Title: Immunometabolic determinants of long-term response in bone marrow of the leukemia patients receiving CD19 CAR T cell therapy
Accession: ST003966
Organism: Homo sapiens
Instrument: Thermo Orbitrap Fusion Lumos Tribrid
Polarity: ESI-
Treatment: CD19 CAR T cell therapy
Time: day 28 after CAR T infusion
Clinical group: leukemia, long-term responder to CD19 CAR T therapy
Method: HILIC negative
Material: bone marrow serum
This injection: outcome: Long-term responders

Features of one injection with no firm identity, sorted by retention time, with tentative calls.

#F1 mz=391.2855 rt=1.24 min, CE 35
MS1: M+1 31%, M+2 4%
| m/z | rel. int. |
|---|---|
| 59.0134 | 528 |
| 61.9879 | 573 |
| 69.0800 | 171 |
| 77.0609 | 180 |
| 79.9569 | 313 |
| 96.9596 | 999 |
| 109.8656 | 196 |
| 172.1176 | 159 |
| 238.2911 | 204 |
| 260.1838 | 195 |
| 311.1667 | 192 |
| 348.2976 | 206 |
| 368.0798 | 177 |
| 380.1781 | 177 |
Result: Best ion formula, uncertain: C24H39O4-. Some main peaks are unassigned, so the spectrum may be mixed.

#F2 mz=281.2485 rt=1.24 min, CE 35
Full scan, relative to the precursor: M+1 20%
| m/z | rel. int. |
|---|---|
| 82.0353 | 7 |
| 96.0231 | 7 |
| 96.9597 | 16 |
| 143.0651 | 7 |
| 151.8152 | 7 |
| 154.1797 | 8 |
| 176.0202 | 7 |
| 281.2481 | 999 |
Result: Best ion formula, uncertain: C18H33O2-.

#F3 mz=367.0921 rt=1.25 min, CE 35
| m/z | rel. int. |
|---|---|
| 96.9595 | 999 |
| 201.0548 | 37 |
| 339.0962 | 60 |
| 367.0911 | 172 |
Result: Ion formula C22H18ClO3-; adduct and structure open. The selected precursor is its M+2 isotope peak. The spectrum may be mixed.

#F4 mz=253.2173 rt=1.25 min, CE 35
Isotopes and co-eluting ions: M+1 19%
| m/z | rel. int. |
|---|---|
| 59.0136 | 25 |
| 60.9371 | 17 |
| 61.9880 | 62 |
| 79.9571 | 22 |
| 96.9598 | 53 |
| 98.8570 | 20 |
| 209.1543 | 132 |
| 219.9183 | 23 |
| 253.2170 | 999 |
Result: Ion formula C16H29O2-; adduct and structure open.

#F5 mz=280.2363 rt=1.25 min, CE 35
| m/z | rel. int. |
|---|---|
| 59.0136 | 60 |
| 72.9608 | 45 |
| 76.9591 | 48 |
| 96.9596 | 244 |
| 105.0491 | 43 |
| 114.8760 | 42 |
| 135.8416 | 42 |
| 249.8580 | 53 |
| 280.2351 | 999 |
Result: Ion formula C18H31O2-; adduct and structure open. The selected precursor is its M+1 isotope peak.

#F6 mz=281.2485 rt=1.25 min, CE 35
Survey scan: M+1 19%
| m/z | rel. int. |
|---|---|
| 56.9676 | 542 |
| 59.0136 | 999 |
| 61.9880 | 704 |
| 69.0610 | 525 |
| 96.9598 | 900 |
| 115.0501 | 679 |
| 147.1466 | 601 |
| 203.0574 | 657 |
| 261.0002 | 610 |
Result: Best ion formula, uncertain: C18H33O2-. A better scan would help confirm this. Some main peaks are unassigned, so the spectrum may be mixed.

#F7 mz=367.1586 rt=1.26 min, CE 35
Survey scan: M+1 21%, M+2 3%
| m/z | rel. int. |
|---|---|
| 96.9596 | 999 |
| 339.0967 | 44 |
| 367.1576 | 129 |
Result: Tentatively dehydroepiandrosterone sulfate, CC12CCC3C(CC=C4CC(OS(=O)(=O)O)CCC43C)C1CCC2=O (C19H28O5S, [M-H]-). Estimated probability 0.65.
Chance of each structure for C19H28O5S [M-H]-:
dehydroepiandrosterone sulfate, CC12CCC3C(CC=C4CC(OS(=O)(=O)O)CCC43C)C1CCC2=O (0.65)
CC1CC2C(CC=C3CC(OS(=O)(=O)O)CCC32C)C2CCC(=O)C12 (0.05)
CC12CCCCC1=CCC1C2CCC2(COS(=O)(=O)O)C(=O)CCC12 (0.04)
none of these (0.26)
Fragment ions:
m/z 367.1576 C19H27O5S- (precursor)
m/z 96.9596 HO4S-

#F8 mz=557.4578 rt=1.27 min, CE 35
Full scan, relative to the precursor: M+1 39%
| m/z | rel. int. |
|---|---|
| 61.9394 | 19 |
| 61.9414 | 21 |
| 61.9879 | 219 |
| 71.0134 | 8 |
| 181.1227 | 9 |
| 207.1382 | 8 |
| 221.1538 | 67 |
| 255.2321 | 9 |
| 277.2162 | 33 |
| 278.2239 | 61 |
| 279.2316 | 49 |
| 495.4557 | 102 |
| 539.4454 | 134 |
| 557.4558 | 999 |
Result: Best ion formula, uncertain: C36H61O4-. Estimated probability 0.89.
Fragment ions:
m/z 557.4558 C36H61O4- (precursor)
m/z 539.4454 C36H59O3- loss of H2O
m/z 495.4557 C35H59O- loss of CH2O3
m/z 279.2316 C18H31O2-
m/z 278.2239 C18H30O2-•
m/z 277.2162 C18H29O2-
m/z 221.1538 C14H21O2-
m/z 181.1227 C11H17O2-
